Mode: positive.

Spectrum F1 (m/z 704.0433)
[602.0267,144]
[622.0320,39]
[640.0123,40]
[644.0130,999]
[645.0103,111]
No formula scored well. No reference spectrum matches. Retention 103 s.

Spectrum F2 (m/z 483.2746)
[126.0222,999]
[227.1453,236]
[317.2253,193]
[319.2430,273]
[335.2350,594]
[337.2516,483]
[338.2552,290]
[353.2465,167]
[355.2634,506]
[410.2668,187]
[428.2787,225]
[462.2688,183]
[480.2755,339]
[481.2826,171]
No formula scored well. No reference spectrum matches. Retention 256 s.

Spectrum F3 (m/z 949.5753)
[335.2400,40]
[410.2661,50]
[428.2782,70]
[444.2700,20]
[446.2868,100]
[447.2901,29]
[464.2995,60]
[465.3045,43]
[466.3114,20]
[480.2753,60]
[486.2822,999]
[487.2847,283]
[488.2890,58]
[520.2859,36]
Tentative composition C52H82N2NaO12+. Another ion of the same compound would help confirm this. Estimated probability 0.70. Retention 255 s.
Peaks: m/z 410.2661 C24H37NNaO3+; m/z 428.2782 C26H38NO4+; m/z 446.2868 C24H41NNaO5+; m/z 464.2995 C26H42NO6+; m/z 465.3045 C23H45O9+; m/z 486.2822 C26H41NNaO6+

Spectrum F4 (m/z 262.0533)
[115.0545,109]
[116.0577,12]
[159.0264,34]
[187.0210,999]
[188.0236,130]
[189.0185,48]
Tentative composition C13H12NO3S+. Estimated probability 0.55. Retention 248 s.
Peaks: m/z 115.0545 C9H7+ (C4H5NO3S lost); m/z 187.0210 C11H7OS+ (C2H5NO2 lost)

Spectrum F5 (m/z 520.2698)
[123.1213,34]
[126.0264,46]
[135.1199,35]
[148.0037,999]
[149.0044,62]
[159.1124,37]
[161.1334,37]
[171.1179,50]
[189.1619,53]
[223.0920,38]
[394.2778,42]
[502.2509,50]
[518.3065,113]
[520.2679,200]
Likely formula C26H43NO6S ([M+Na]+, ion C26H43NNaO6S+). Likely class: Steroids and steroid derivatives. Estimated probability 0.81. Retention 260 s.
Peaks: m/z 148.0037 C2H7NNaO3S+; m/z 394.2778 C23H40NO2S+ (C3H3NaO4 lost); m/z 520.2679 C26H43NNaO6S+ precursor

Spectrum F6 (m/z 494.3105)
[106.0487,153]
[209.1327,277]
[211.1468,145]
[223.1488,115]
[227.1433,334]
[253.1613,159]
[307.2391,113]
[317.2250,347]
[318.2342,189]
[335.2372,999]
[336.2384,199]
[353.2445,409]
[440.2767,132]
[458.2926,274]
Likely formula C27H43NO7 ([M+H]+, ion C27H44NO7+). Likely class: Steroids and steroid derivatives. Estimated probability 0.75. Retention 246 s.
Peaks: m/z 106.0487 C3H8NO3+; m/z 209.1327 C16H17+; m/z 211.1468 C16H19+; m/z 227.1433 C16H19O+; m/z 317.2250 C24H29+ (C3H15NO7 lost); m/z 318.2342 C24H30+•; m/z 335.2372 C24H31O+ (C3H13NO6 lost); m/z 440.2767 C24H40O7+•

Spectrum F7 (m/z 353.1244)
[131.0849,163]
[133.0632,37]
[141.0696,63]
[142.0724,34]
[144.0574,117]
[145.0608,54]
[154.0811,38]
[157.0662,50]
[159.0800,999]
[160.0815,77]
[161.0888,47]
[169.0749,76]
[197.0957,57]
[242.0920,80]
Low-mass fragments fit 141.0696 C11H9+, 131.0849 C10H11+. No formula scored well. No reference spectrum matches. Retention 155 s.

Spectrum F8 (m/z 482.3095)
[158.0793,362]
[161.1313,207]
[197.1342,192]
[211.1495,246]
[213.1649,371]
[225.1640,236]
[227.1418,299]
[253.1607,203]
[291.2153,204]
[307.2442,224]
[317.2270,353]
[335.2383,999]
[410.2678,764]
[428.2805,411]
Tentative composition C26H44NO7+. Another ion of the same compound would help confirm this. Retention 244 s.

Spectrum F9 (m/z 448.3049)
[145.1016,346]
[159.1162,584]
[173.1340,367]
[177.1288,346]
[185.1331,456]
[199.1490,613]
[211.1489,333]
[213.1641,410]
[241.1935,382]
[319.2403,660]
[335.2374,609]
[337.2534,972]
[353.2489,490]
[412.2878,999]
The ion is C26H42NO5+. A better scan would help confirm this. Retention 261 s.

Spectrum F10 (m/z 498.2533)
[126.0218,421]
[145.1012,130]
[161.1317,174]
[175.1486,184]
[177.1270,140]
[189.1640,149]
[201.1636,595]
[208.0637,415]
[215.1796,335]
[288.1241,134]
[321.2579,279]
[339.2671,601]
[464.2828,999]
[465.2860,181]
Low-mass fragments fit 161.1317 C12H17+, 145.1012 C11H13+. No formula scored well. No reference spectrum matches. Retention 248 s.

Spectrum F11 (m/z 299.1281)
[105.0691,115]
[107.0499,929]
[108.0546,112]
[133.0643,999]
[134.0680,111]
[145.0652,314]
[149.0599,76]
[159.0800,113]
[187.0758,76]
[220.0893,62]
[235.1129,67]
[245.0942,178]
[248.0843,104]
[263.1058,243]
Neutral losses: 2 H2O to 263.1058. Low-mass fragments fit 105.0691 C8H9+. No formula scored well. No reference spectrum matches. Retention 194 s.

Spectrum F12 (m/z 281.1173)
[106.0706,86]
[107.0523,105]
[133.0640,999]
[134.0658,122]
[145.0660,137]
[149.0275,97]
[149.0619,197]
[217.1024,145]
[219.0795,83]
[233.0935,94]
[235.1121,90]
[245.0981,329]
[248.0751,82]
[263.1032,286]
The ion is C18H17O3+. Retention 195 s.

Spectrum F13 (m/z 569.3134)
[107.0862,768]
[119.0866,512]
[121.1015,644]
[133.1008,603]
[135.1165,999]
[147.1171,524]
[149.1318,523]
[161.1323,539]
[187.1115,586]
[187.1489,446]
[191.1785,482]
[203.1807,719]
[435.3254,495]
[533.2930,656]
Tentative composition C30H49O8S+. Estimated probability 0.54. Retention 247 s.
Peaks: m/z 107.0862 C8H11+; m/z 121.1015 C9H13+; m/z 133.1008 C10H13+; m/z 135.1165 C10H15+; m/z 147.1171 C11H15+; m/z 149.1318 C11H17+; m/z 161.1323 C12H17+; m/z 187.1115 C13H15O+; m/z 191.1785 C14H23+; m/z 533.2930 C30H45O6S+ (2 H2O lost)

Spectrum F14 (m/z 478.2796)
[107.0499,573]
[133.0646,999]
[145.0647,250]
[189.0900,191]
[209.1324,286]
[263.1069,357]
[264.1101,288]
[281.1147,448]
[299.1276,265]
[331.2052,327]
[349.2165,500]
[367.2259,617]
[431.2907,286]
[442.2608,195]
Tentative composition C26H40NO7+. Estimated probability 0.89. Retention 215 s.
Peaks: m/z 133.0646 C9H9O+; m/z 145.0647 C10H9O+; m/z 189.0900 C12H13O2+; m/z 209.1324 C16H17+; m/z 331.2052 C24H27O+ (C2H13NO6 lost); m/z 349.2165 C24H29O2+ (C2H11NO5 lost); m/z 367.2259 C24H31O3+ (C2H9NO4 lost)

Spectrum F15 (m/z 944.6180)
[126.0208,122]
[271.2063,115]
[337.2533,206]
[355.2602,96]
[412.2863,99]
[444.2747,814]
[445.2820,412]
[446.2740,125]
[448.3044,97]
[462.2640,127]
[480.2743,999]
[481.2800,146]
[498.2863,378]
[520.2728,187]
Tentative composition C52H86N3O12+. Another ion of the same compound would help confirm this. Estimated probability 0.68. Retention 256 s.
Peaks: m/z 444.2747 C26H38NO5+; m/z 445.2820 C26H39NO5+•; m/z 446.2740 C22H40NO8+; m/z 448.3044 C26H42NO5+; m/z 480.2743 C29H38NO5+; m/z 498.2863 C32H38N2O3+•; m/z 520.2728 C24H42NO11+

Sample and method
Species named by the depositors: Chordata
Mass spectrometer: maXis
Material: feces (bile acid extract)
Extract: methanol (100%)
Health: no disease reported
Method: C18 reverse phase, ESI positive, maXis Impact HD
Animal group: mammal
Data set: TEST Bile Acids
